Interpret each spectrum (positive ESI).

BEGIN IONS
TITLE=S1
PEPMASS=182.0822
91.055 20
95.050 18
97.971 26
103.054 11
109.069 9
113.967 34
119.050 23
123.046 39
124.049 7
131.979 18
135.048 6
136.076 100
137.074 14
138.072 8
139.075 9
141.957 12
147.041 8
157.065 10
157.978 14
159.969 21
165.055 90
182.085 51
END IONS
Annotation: Precursor loses CH2O2 to 136.076. Ranked ion formulas (unconfirmed): C9H12NO3+ (43% of fragment height). The first would be C9H11NO3 as [M+H]+. Under C9H12NO3+: assigned ions: 165.055 C9H9O3+, 136.076 C8H10NO+, 123.046 C7H7O2+, 119.050 C8H7O+, 95.050 C6H7O+, 91.055 C7H7+. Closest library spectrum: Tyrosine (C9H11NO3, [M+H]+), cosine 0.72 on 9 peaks; too weak to name it. Retention 0.5 min.

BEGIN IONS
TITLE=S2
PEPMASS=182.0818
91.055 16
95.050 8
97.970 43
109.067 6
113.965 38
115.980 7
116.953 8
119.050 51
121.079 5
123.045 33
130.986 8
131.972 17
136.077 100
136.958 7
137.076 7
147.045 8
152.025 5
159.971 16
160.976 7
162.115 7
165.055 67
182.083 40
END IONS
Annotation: Precursor loses NH3 to 165.055, CH2O2 to 136.077. Ranked ion formulas (unconfirmed): C9H12NO3+ (36% of fragment height). The first would be C9H11NO3 as [M+H]+. Under C9H12NO3+: assigned ions: 165.055 C9H9O3+, 147.045 C9H7O2+, 136.077 C8H10NO+, 123.045 C7H7O2+, 119.050 C8H7O+, 95.050 C6H7O+, 91.055 C7H7+. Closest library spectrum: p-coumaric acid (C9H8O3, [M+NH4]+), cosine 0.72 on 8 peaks; too weak to name it. Retention 0.6 min.

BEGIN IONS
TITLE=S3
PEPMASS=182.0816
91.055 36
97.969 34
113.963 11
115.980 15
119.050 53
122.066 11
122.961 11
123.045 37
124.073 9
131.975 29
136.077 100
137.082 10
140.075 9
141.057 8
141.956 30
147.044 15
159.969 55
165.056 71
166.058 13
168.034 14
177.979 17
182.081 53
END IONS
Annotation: Precursor loses NH3 to 165.056, H2O + NH3 to 147.044, CH2O2 to 136.077. Fragments with one fitting formula: 136.077 C8H10NO+, 91.055 C7H7+. Often a marker: 136.077 (tyrosine immonium), 91.055 (benzyl or tropylium); isomers are possible. No confident formula. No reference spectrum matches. Retention 0.6 min.

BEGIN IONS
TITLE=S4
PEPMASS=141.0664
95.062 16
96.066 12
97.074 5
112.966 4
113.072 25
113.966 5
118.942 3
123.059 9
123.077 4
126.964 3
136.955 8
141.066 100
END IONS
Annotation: Ion C6H9N2O2+, likely [M+H]+ of C6H8N2O2; structure open. Retention 0.6 min.

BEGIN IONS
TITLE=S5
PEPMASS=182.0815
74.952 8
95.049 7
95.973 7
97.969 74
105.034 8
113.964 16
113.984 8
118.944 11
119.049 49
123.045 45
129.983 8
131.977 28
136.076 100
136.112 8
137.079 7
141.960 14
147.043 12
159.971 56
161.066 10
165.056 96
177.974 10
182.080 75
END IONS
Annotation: Precursor loses NH3 to 165.056, CH2O2 to 136.076. Fragments with one fitting formula: 123.045 C7H7O2+. No confident formula. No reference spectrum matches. Retention 0.6 min.

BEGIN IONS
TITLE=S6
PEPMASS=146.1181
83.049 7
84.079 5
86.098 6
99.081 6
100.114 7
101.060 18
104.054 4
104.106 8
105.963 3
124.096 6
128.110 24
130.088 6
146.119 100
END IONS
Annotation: The ion is C7H16NO2+. Retention 0.6 min.

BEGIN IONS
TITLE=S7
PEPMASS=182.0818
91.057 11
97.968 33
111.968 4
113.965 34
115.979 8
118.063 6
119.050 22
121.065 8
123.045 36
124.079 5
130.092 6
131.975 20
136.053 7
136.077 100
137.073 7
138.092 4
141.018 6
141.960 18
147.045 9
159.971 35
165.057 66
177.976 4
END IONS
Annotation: Precursor loses NH3 to 165.057, CH2O2 to 136.077. Fragments with one fitting formula: 136.077 C8H10NO+, 123.045 C7H7O2+. Often a marker: 136.077 (tyrosine immonium); isomers are possible. No confident formula. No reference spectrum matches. Retention 0.6 min.

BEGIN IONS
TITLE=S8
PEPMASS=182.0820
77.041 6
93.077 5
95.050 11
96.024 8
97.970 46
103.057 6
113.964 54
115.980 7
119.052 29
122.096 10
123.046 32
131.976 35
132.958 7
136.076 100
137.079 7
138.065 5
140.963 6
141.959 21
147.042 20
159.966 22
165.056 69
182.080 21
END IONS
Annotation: C9H11NO3, seen as [M+H]+; assigned to Tyrosine, NC(Cc1ccc(O)cc1)C(=O)O. Much of the strong signal is not assigned to this ion. Retention 0.6 min.

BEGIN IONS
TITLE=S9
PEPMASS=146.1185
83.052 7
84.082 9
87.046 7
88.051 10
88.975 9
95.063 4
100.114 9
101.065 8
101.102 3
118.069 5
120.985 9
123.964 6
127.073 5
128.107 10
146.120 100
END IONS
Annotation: Ion formula probably C7H16NO2+. Retention 0.6 min.

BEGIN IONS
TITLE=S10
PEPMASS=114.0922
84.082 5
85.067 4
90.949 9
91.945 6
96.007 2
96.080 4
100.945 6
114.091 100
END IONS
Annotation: The ion is C6H12NO+. This scan alone may not settle the call. Retention 0.6 min.

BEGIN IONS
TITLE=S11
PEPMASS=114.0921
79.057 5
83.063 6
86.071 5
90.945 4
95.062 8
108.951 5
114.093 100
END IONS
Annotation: The ion is C6H12NO+. This scan alone may not settle the call. Retention 0.7 min.

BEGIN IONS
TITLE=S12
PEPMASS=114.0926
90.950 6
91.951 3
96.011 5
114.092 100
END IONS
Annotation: Ion formula probably C6H12NO+. Retention 0.7 min.

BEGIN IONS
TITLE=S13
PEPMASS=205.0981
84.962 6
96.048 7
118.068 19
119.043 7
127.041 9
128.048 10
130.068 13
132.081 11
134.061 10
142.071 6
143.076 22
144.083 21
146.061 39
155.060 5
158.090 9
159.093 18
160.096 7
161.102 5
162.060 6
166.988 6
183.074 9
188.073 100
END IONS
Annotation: The ion is C11H13N2O2+. This scan alone may not settle the call. Retention 0.7 min.

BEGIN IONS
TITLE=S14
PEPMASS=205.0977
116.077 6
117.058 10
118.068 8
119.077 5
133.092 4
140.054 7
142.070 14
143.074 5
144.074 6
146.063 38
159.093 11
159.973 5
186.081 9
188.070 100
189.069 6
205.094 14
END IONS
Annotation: Ion C11H13N2O2+, likely [M+H]+ of C11H12N2O2; structure open. Retention 0.7 min.

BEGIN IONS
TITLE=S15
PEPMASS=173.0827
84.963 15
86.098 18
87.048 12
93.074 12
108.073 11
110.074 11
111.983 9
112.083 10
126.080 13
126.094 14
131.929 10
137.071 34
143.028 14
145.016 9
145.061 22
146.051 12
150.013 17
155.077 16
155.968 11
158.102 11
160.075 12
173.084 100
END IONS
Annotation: No confident formula. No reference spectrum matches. Retention 0.8 min.

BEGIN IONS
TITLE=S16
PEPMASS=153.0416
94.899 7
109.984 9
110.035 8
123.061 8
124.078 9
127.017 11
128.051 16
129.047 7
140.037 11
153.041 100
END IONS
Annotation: Ion formula probably C5H5N4O2+. This scan alone may not settle the call. Retention 0.8 min.

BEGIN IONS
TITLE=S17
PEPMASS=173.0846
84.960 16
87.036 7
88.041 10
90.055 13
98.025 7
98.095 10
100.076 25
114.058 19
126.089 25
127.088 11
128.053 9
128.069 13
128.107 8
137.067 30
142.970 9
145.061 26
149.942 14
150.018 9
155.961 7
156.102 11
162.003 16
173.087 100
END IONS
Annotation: No confident formula. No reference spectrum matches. Retention 0.8 min.

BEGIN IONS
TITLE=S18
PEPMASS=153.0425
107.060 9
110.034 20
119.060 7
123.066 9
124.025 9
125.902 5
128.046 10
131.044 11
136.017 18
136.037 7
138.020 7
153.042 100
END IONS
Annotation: Precursor loses NH3 to 136.017. No confident formula. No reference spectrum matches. Retention 0.8 min.

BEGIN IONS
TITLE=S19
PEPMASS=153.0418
100.994 12
110.036 43 C4H4N3O+
125.034 7
136.015 8
136.039 16 C5H4N4O+•
153.042 100 C5H5N4O2+ (precursor)
END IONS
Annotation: Ion formula probably C5H5N4O2+. Retention 0.9 min.
Candidates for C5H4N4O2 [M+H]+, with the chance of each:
- Oxypurinol, O=c1nc2[nH][nH]cc-2c(=O)[nH]1 (36%)
- other (64%)

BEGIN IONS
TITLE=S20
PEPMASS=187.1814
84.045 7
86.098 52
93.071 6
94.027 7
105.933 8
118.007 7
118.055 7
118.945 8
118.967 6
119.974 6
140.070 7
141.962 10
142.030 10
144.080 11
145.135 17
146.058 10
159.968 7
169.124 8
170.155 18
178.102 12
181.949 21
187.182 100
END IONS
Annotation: The ion is C10H23N2O+. This scan alone may not settle the call. Retention 0.9 min.

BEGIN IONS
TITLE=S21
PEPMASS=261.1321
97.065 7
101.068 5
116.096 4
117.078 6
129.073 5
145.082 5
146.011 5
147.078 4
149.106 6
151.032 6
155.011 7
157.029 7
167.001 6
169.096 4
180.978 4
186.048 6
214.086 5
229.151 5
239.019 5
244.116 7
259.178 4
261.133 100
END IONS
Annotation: Ion formula probably C10H22NaO6+. This ion alone may not settle the call. Retention 0.9 min.

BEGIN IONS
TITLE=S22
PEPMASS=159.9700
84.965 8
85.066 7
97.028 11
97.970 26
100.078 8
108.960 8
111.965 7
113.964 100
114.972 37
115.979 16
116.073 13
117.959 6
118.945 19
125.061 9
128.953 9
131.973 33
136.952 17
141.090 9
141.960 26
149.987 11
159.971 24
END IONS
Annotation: Likely inorganic or metal-containing ion. Retention 0.9 min.

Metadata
Source: Homo sapiens
Instrument: maXis
Extract: 90% ethanol
Material: feces (swab extract)
Title: AMG 500 09202016
Keywords: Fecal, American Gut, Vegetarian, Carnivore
